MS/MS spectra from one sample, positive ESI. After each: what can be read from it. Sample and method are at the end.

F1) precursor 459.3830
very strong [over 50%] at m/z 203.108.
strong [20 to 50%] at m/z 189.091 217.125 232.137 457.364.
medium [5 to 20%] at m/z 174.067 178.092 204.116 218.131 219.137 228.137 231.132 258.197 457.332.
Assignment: Fragments: 219.137 C14H19O2+, 189.091 C12H13O2+. Ion formula probably C30H51O3+. Elutes at 592 s.

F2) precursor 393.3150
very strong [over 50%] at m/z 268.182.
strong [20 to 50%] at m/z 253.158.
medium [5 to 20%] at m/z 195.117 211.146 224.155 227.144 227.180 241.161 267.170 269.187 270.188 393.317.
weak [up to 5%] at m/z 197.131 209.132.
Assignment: Likely formula C28H40O ([M+H]+, ion C28H41O+). A better scan would help confirm this. Elutes at 593 s.
Possible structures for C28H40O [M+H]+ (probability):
- Ergosta-4,6,8(14),22-tetraen-3-one, CC(C)C(C)C=CC(C)C1CCC2=C3C=CC4=CC(=O)CCC4(C)C3CCC21C (0.22)
- C=C(C=CC(C)C1CCC2C3=CC=C4CCCCC4(C)C3CCC21C)C(C)C=O (0.05)
- CC(C)C(C)C=CC(C)C1C=CC2C3=C(CCC21C)C1(C)CCC(=O)CC1=CC3 (in silico) (0.03)
- something else (0.70)

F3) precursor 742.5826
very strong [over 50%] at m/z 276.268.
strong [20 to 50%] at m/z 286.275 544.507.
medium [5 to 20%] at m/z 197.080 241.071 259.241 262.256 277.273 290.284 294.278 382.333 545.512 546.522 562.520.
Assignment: Peaks explained: 544.507 C36H66NO2+, 276.268 C19H34N+. Likely formula C42H79NO9 ([M+H]+, ion C42H80NO9+). Class: Sphingolipids. Elutes at 597 s.

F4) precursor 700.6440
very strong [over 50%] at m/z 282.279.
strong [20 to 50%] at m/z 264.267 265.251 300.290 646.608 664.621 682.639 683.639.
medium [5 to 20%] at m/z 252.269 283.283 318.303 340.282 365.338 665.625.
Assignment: Neutral losses: 2 H2O to 664.621. Fragments: 664.621 C42H82NO4+, 300.290 C18H38NO2+, 282.279 C18H36NO+, 264.267 C18H34N+. Likely formula C42H85NO6 ([M+H]+, ion C42H86NO6+). Class: Sphingolipids. Elutes at 598 s.

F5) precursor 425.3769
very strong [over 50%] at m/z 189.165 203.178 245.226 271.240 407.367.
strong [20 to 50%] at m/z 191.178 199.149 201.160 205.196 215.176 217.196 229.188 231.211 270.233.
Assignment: Neutral losses: H2O to 407.367. Main product ions: 407.367 C30H47+, 245.226 C18H29+, 231.211 C17H27+, 205.196 C15H25+, 199.149 C15H19+. The ion is C30H49O+. Elutes at 598 s.

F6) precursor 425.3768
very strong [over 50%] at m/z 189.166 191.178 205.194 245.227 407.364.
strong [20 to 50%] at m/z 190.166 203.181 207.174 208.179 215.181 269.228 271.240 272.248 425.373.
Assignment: The ion is C30H49O+. A better scan would help confirm this. Elutes at 598 s.

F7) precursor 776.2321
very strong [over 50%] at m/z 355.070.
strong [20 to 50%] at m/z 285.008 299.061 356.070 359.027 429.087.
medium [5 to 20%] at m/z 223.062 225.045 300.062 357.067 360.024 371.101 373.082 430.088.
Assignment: Reads as siloxane background ion. Elutes at 601 s.

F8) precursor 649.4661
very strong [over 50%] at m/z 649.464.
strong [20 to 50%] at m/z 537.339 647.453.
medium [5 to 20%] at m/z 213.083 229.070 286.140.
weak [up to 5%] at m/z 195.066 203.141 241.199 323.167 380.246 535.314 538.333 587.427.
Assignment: Ion formula probably C36H66NaO8+. This ion alone may not settle the call. Elutes at 618 s.

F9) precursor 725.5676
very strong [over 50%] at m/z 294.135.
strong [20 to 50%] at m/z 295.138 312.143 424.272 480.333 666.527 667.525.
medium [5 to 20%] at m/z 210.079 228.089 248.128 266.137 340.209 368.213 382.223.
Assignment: Candidate ion formulas, none certain: C41H77N2O8+ 0.32. Elutes at 621 s.

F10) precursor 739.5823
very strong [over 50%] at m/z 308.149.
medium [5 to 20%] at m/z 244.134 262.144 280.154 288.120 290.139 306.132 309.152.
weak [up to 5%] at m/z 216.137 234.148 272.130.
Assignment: Candidate ion formulas, none certain: C42H79N2O8+ 0.52. Under C42H79N2O8+: peaks explained: 308.149 C16H22NO5+, 290.139 C16H20NO4+, 262.144 C15H20NO3+, 244.134 C15H18NO2+. Elutes at 624 s.

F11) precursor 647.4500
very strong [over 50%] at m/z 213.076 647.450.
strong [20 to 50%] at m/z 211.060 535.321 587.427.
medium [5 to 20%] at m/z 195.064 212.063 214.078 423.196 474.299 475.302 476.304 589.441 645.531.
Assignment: Fragments: 587.427 C34H60NaO6+, 535.321 C28H48NaO8+, 475.302 C26H44NaO6+, 213.076 C10H13O5+, 211.060 C10H11O5+, 195.064 C10H11O4+. Likely formula C36H64O8 ([M+Na]+, ion C36H64NaO8+). Elutes at 624 s.

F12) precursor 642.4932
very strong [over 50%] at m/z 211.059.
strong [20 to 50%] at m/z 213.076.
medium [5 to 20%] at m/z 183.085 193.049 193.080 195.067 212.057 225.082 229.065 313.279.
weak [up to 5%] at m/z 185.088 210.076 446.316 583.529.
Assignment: Likely formula C36H64O8 ([M+NH4]+, ion C36H68NO8+). This ion alone may not settle the call. Elutes at 625 s.

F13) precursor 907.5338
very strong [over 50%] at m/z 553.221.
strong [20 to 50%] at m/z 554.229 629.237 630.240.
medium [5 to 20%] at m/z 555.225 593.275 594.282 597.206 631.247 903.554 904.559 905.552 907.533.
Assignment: Ion formula probably C55H72N4NaO6+. Class: Tetrapyrroles and derivatives. Elutes at 625 s.
Possible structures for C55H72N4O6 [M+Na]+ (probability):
- Pheophytin-b, C=Cc1c(C)c2cc3nc(c4c5[nH]c(cc6nc(cc1[nH]2)C(C=O)=C6CC)c(C)c5C(=O)C4C(=O)OC)C(CCC(=O)OCC=C(C)CCCC(C)CCCC(C)CCCC(C)C)C3C (0.23)
- C=CC1=C(C)C2=NC1=CC1=NC(=CC3=NC4=C(C5=NC(=C2)C(C)C5CC(O)C(=O)OCC=C(C)CCCC(C)CCCC(C)CCCC(C)C)C(C(=O)OC)C(=O)C4=C3C)C(CC)=C1C (0.04)
- something else (0.73)

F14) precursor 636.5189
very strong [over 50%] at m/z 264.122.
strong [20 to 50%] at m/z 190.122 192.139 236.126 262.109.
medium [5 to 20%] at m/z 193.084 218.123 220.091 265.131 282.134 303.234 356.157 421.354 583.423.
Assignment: Peaks explained: 264.122 C14H18NO4+, 192.139 C12H18NO+, 190.122 C12H16NO+. Ion formula probably C38H70NO6+. Elutes at 630 s.

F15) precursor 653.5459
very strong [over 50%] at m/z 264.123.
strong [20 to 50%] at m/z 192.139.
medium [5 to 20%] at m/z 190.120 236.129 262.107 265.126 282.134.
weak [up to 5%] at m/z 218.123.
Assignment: Ion formula probably C38H73N2O6+. This ion alone may not settle the call. Elutes at 632 s.

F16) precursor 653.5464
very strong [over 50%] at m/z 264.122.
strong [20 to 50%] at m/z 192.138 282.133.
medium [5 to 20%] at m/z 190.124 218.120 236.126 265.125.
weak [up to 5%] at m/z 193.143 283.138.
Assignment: Ion formula probably C38H73N2O6+. This ion alone may not settle the call. Elutes at 632 s.

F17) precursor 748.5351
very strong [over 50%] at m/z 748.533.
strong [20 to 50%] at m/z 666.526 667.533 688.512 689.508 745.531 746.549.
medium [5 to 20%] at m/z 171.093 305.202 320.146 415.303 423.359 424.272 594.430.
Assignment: Neutral losses: C2H4O2 to 688.512. Ion formula probably C41H75NNaO9+. This ion alone may not settle the call. Elutes at 633 s.

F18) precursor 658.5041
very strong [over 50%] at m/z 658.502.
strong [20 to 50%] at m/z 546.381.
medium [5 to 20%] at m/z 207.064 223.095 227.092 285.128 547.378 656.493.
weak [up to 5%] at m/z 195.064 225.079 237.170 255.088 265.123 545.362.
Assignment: Ion formula probably C38H69NNaO6+. This ion alone may not settle the call. Elutes at 633 s.

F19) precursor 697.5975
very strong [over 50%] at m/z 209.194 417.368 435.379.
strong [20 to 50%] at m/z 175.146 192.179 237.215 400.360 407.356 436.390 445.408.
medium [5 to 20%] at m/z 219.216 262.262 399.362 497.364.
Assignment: The ion is C42H81O7+. A better scan would help confirm this. Much of the strong signal is not assigned to this ion. Elutes at 634 s.

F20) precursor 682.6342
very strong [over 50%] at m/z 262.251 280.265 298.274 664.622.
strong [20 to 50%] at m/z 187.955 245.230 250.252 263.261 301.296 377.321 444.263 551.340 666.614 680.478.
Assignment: Neutral losses: H2O to 664.622. Fragment formulas: 664.622 C42H82NO4+, 298.274 C18H36NO2+, 280.265 C18H34NO+. Likely formula C42H83NO5 ([M+H]+, ion C42H84NO5+). Elutes at 635 s.

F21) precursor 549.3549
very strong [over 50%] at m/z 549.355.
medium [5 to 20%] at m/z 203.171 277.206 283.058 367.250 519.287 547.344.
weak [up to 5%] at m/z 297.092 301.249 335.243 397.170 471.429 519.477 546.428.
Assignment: Ion formula probably C33H50NaO5+. This ion alone may not settle the call. Elutes at 641 s.

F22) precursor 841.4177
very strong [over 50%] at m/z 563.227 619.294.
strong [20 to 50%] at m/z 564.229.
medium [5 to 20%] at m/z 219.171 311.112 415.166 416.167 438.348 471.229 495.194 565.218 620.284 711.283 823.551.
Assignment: Ion formula probably C49H61O12+. A better scan would help confirm this. Elutes at 646 s.

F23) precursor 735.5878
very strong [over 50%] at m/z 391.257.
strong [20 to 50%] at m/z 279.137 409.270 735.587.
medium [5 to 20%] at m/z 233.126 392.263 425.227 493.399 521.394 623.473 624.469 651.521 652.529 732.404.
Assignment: Main product ions: 391.257 C22H35N2O4+, 279.137 C19H19O2+. Ion formula probably C43H79N2O7+. Elutes at 647 s.

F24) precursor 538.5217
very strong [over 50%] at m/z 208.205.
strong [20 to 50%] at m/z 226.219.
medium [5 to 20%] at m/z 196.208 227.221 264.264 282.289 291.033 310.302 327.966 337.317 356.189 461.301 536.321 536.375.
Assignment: Tentatively the lipid Cer 34:1;O2 (C34H67NO3, [M+H]+). A better scan would help confirm this. Elutes at 654 s.

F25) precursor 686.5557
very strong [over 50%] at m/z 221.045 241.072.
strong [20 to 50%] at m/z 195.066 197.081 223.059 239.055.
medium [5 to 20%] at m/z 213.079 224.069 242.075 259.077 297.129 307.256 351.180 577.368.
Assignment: Ion formula probably C39H76NO8+. A better scan would help confirm this. Elutes at 660 s.

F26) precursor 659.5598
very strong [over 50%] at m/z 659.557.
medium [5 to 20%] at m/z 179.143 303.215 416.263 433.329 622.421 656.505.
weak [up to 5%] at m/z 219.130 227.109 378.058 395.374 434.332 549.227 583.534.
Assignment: Main product ions: 433.329 C27H45O4+, 179.143 C12H19O+. Ion formula probably C42H75O5+. Elutes at 662 s.

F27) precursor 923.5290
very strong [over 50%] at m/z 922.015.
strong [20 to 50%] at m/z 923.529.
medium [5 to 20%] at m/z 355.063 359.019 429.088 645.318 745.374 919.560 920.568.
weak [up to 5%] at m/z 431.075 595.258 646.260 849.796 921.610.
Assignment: Ion formula probably C55H72N4NaO7+. This ion alone may not settle the call. Much of the strong signal is not assigned to this ion. Elutes at 669 s.

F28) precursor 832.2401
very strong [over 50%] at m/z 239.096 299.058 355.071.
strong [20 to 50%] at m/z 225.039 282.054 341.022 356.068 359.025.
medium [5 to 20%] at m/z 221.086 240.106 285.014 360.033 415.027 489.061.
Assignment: Reads as siloxane background ion. A better scan would help confirm this. Elutes at 687 s.

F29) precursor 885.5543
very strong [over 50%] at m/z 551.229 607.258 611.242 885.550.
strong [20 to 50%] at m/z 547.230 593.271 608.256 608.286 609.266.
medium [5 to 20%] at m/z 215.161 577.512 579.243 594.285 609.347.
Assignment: Ion formula probably C55H73N4O6+. A better scan would help confirm this. Elutes at 690 s.

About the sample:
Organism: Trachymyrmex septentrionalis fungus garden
Mass spectrometer: maXis
Extract: dichloromethane/methanol
Material: fungus garden
Method: C18 reversed phase, ESI, maXis Q-TOF
Study: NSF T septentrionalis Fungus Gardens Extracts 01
